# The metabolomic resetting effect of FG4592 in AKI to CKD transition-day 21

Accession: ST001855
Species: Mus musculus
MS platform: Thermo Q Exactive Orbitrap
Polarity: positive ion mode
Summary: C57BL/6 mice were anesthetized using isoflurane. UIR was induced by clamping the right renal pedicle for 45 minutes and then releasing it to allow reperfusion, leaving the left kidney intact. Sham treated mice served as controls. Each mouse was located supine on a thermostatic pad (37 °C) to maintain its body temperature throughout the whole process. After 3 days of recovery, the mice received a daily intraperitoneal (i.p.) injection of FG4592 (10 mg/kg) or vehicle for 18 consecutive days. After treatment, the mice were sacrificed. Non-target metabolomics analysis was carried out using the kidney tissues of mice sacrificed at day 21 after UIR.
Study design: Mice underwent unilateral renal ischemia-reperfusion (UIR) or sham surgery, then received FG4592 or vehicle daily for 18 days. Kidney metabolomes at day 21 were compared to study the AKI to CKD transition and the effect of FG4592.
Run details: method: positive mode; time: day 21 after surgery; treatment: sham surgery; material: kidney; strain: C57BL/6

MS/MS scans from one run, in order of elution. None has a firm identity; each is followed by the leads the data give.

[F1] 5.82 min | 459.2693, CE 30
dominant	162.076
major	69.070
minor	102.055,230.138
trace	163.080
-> Small ions: 102.055 C4H8NO2+, 69.070 C5H9+. No confident formula. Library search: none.

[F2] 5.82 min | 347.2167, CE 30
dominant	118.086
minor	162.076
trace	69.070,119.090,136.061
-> Small ions: 118.086 C5H12NO2+. Tentative formulas, best first: C16H31N2O6+ (65% of fragment height). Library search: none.

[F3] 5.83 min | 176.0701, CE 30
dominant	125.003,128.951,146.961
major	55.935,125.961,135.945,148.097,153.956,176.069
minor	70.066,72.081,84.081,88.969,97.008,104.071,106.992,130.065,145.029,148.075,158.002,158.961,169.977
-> Ion formula probably C10H10NO2+. The call may need more than this one scan. Much of the strong signal is not assigned to this ion.

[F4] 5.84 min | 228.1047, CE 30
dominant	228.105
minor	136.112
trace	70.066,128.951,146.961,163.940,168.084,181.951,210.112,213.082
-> Losses from the precursor: C2H4O2 to 168.084. Small ions: 136.112 C9H14N+, 70.066 C4H8N+. Possible markers: 70.066 (proline immonium). No confident formula. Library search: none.

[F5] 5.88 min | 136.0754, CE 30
dominant	91.055 [C7H7+ loss of CH3NO],136.075 [precursor]
major	55.019 [C3H3O+ loss of C5H7N],73.029,81.070 [C6H9+ loss of C2HNO],94.040,95.086,107.086,109.065 [C7H9O+ loss of HCN],110.035,118.065 [C8H8N+ loss of H2O]
minor	55.055 [C4H7+ loss of C4H3NO],72.081,73.065,79.055 [C6H7+ loss of C2H3NO],93.070 [C7H9+ loss of HNCO],94.065 [C6H8N+ loss of C2H2O],107.049 [C7H7O+ loss of CH3N],108.045 [C6H6NO+ loss of C2H4],119.016,119.035,119.050 [C8H7O+ loss of NH3]
-> Ion formula C8H10NO+; adduct and structure open. This scan alone may not settle the call. The spectrum may be mixed.

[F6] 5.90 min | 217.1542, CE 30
dominant	217.154 [precursor]
major	60.081 [C3H10N+ loss of C7H11NO3]
minor	69.070 [C5H9+ loss of C5H12N2O3],76.040 [C2H6NO2+ loss of C8H15NO],99.092 [C5H11N2+ loss of C5H10O3],111.117 [C8H15+ loss of C2H6N2O3],146.961,176.972,194.983,200.128 [C10H18NO3+ loss of NH3]
trace	55.055 [C4H7+ loss of C6H14N2O3],58.066 [C3H8N+ loss of C7H13NO3],72.081 [C4H10N+ loss of C6H11NO3],74.024 [C2H4NO2+ loss of C8H17NO],74.097 [C4H12N+ loss of C6H9NO3],86.097 [C5H12N+ loss of C5H9NO3],98.060 [C5H8NO+ loss of C5H13NO2],116.071 [C5H10NO2+ loss of C5H11NO],119.016,153.936,158.081 [C7H12NO3+ loss of C3H9N],194.941
-> Ion formula probably C10H21N2O3+. The call may need more than this one scan.

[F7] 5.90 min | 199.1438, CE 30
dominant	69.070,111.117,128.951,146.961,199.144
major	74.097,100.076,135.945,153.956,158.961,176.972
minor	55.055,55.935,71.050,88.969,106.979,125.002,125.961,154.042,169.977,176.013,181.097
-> Likely inorganic or metal-containing ion. The spectrum may be mixed.

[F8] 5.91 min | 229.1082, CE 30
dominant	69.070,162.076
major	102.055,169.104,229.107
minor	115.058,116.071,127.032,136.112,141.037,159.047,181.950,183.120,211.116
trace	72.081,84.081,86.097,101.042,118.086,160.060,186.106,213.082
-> Small ions: 136.112 C9H14N+, 69.070 C5H9+. No confident formula. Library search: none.

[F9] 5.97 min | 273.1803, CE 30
dominant	172.120,273.181 [precursor]
major	72.081 [C4H10N+],98.060 [C5H8NO+ loss of C8H17NO3],101.060 [C5H9O2+ loss of C8H16N2O2],116.071 [C5H10NO2+ loss of C8H15NO2],144.102 [C7H14NO2+ loss of C6H11NO2],156.042 [C7H8O4+•],158.117 [C8H16NO2+ loss of C5H9NO2],173.128 [C8H17N2O2+ loss of C5H8O2]
minor	58.066 [C3H8N+],70.066 [C4H8N+],84.081 [C5H10N+ loss of C8H15NO4],85.077 [C4H9N2+ loss of C9H16O4],86.097 [C5H12N+ loss of C8H13NO4],120.081 [C8H10N+ loss of C5H15NO4],129.102 [C6H13N2O+ loss of C7H12O3],143.118 [C7H15N2O+ loss of C6H10O3],145.096,159.028,228.068,245.150 [C11H21N2O4+ loss of C2H4]
-> Ion formula probably C13H25N2O4+.

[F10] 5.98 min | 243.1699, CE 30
dominant	243.170 [precursor]
major	70.066 [C4H8N+ loss of C8H15NO3],86.097 [C5H12N+ loss of C7H11NO3]
minor	84.045 [C4H6NO+ loss of C8H17NO2],84.081 [C5H10N+ loss of C7H13NO3],112.051,129.102 [C6H13N2O+ loss of C6H10O2],132.102 [C6H14NO2+ loss of C6H9NO],197.128 [C10H17N2O2+ loss of C2H6O],197.165 [C11H21N2O+ loss of CH2O2]
trace	69.070 [C5H9+ loss of C7H14N2O3],72.081 [C4H10N+ loss of C8H13NO3],85.065 [C5H9O+ loss of C7H14N2O2],116.070 [C5H10NO2+ loss of C7H13NO],127.051 [C5H7N2O2+ loss of C7H16O],128.071 [C6H10NO2+ loss of C6H13NO],129.065 [C5H9N2O2+ loss of C7H14O],140.072 [C7H10NO2+ loss of C5H13NO],168.065,168.138 [C10H18NO+ loss of C2H5NO2],178.960,197.991
-> Likely formula C12H22N2O3 ([M+H]+, ion C12H23N2O3+).

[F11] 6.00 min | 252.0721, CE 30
dominant	137.046 [C5H5N4O+ loss of C4H5NO3],252.072 [precursor]
major	136.062,162.077 [C7H8N5+ loss of C2H2O4],192.052 [C7H6N5O2+ loss of C2H4O2],193.086,206.067 [C8H8N5O2+ loss of CH2O2],234.062 [C9H8N5O3+ loss of H2O]
minor	60.081,72.081,84.081,86.097,104.107,120.081,132.080,148.977,149.060,188.056 [C8H6N5O+ loss of CH2O2 + H2O],234.113,234.148
trace	138.050,147.080
-> [M+H]+ of C9H9N5O4; best candidate, uncertain: 2-(9H-purin-6-ylamino)butanedioic acid, O=C(O)CC(Nc1ncnc2[nH]cnc12)C(=O)O.
Possible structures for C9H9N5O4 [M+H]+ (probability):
2-(9H-purin-6-ylamino)butanedioic acid, O=C(O)CC(Nc1ncnc2[nH]cnc12)C(=O)O, p=0.58
something else, p=0.42

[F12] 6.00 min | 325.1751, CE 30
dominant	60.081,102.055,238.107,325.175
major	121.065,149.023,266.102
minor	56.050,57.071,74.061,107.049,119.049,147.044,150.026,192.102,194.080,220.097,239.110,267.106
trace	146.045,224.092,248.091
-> Losses from the precursor: C3H9N to 266.102. Small ions: 121.065 C8H9O+, 107.049 C7H7O+, 102.055 C4H8NO2+, 74.061 C3H8NO+, 60.081 C3H10N+, 57.071 C4H9+. No confident formula. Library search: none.

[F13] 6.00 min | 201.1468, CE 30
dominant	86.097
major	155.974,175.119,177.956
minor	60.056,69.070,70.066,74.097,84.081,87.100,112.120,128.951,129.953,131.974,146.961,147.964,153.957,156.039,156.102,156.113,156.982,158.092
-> Small ions: 156.113 C7H14N3O+. No confident formula. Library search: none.

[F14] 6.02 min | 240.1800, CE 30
dominant	89.060 [C4H9O2+ loss of C6H17NO3],133.086,195.123 [C8H19O5+ loss of C2H7N]
major	84.081,107.071 [C4H11O3+ loss of C6H15NO2]
minor	123.055,130.087,134.097,151.097 [C6H15O4+ loss of C4H11NO],177.113 [C8H17O4+ loss of C2H9NO],195.023
trace	70.066,86.097,174.022,176.960,178.087,182.081,195.150,196.126,218.011
-> [M+NH4]+ of C10H22O5, probably 3,6,9,12-Tetraoxatetradecan-1-ol, CCOCCOCCOCCOCCO.
Possible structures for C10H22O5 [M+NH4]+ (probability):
3,6,9,12-Tetraoxatetradecan-1-ol, CCOCCOCCOCCOCCO, p=0.71
something else, p=0.29

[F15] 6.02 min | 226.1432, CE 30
dominant	226.143 [precursor]
major	102.092 [C5H12NO+ loss of C7H8O2]
minor	84.045 [C4H6NO+ loss of C8H14O2],116.071 [C5H10NO2+ loss of C7H10O]
trace	58.065 [C3H8N+ loss of C9H12O3],70.066 [C4H8N+ loss of C8H12O3],72.081 [C4H10N+ loss of C8H10O3],84.081 [C5H10N+ loss of C7H10O3],86.097,161.970,166.058,181.097,182.154 [C11H20NO+ loss of CO2],199.087,209.092
-> Ion formula probably C12H20NO3+.

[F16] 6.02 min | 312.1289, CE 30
dominant	180.088 [C7H10N5O+ loss of C5H8O4]
minor	85.029 [C4H5O2+],105.019 [C3H5O4+],127.039 [C6H7O3+ loss of C6H11N5O2],145.049 [C6H9O4+ loss of C6H9N5O]
trace	70.066,97.029,109.029,181.092
-> Likely formula C12H17N5O5 ([M+H]+, ion C12H18N5O5+).
Possible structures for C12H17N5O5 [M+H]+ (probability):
N2,N2-Dimethylguanosine, CN(C)c1nc2c(ncn2C2OC(CO)C(O)C2O)c(=O)[nH]1, p=0.23
CCNc1nc2c(=O)[nH]cnc2n1C1OC(CO)C(O)C1O, p=0.04
something else, p=0.73

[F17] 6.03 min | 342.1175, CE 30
dominant	278.102 [C14H16NO5+ loss of CH2O2 + H2O],306.097
major	70.066 [C4H8N+],120.081 [C8H10N+],260.092 [C14H14NO4+ loss of CH6O4],296.112,301.141,324.107
minor	72.081 [C4H10N+],84.081 [C5H10N+],97.029 [C5H5O2+],129.102,130.065 [C9H8N+],132.081 [C9H10N+],144.081 [C10H10N+ loss of C5H10O8],156.080,162.091 [C10H12NO+ loss of C5H8O7],166.086 [C9H12NO2+ loss of C6H8O6],183.112,198.091 [C13H12NO+ loss of C2H8O7],307.100,325.111
-> Likely formula C15H19NO8 ([M+H]+, ion C15H20NO8+). Class: Carboxylic acids and derivatives.
Possible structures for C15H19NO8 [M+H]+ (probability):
O=C(O)C(Cc1ccccc1)NC(=O)C1OC(O)C(O)C(O)C1O (in silico), p=0.15
O=C(O)C(Cc1ccccc1)NCC(=O)C(O)C(O)C(O)C(=O)O, p=0.05
something else, p=0.80

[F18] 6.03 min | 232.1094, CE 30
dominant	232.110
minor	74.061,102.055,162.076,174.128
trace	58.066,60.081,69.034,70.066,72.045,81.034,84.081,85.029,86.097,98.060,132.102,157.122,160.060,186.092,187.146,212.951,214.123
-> Small ions: 102.055 C4H8NO2+, 98.060 C5H8NO+, 86.097 C5H12N+, 85.029 C4H5O2+, 84.081 C5H10N+, 81.034 C5H5O+, 74.061 C3H8NO+, 72.045 C3H6NO+, 70.066 C4H8N+, 69.034 C4H5O+, 60.081 C3H10N+, 58.066 C3H8N+. Possible markers: 86.097 (leucine or isoleucine immonium). No confident formula. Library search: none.

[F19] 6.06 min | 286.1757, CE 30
dominant	70.066 [C4H8N+],169.133 [C9H17N2O+ loss of C4H7NO3],183.029
major	197.128 [C10H17N2O2+ loss of C3H7NO2]
minor	72.081 [C4H10N+],86.097 [C5H12N+],110.060 [C6H8NO+ loss of C7H16N2O3],114.055 [C5H8NO2+ loss of C8H16N2O2],131.049 [C9H7O+ loss of C4H17N3O3],156.065 [C7H10NO3+ loss of C6H14N2O],170.136,189.123 [C8H17N2O3+ loss of C5H7NO]
trace	71.069,84.045,84.081,129.102,130.050,173.093,211.170
-> Tentatively Pro-Val-Ala, CC(NC(=O)C(NC(=O)C1CCCN1)C(C)C)C(=O)O or a related isomer (C13H23N3O4, [M+H]+). Class: Carboxylic acids and derivatives.
Possible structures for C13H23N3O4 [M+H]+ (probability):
Pro-Val-Ala, CC(NC(=O)C(NC(=O)C1CCCN1)C(C)C)C(=O)O, p=0.64
something else, p=0.36

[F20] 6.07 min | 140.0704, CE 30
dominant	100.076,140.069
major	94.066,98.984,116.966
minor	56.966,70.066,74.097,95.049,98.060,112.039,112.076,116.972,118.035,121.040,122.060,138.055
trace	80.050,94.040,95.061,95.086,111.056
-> Small ions: 138.055 C7H8NO2+, 122.060 C7H8NO+, 112.076 C6H10NO+, 112.039 C5H6NO2+, 100.076 C5H10NO+, 98.060 C5H8NO+, 94.066 C6H8N+, 74.097 C4H12N+, 70.066 C4H8N+. No confident formula. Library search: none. The spectrum may be mixed.

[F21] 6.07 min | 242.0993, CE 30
dominant	242.099 [precursor]
minor	112.037 [C3H7NNaO2+ loss of C6H10O3],153.052 [C6H10NaO3+ loss of C3H7NO2],224.089 [C9H15NNaO4+ loss of H2O]
trace	84.045 [C4H6NO+ loss of C5H11NaO4],86.097 [C5H12N+ loss of C4H5NaO5],132.102 [C6H14NO2+ loss of C3H3NaO3],171.063 [C6H12NaO4+ loss of C3H5NO],197.128,225.093
-> [M+Na]+ of C9H17NO5, probably pantothenic acid, CC(C)(CO)C(O)C(=O)NCCC(=O)O.
Possible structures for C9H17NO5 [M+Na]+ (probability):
pantothenic acid, CC(C)(CO)C(O)C(=O)NCCC(=O)O, p=0.85
something else, p=0.15

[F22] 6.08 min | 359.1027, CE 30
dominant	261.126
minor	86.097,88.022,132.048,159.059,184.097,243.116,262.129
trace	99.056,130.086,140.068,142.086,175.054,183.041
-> Ion formula C11H24N2O7PS+; adduct and structure open.
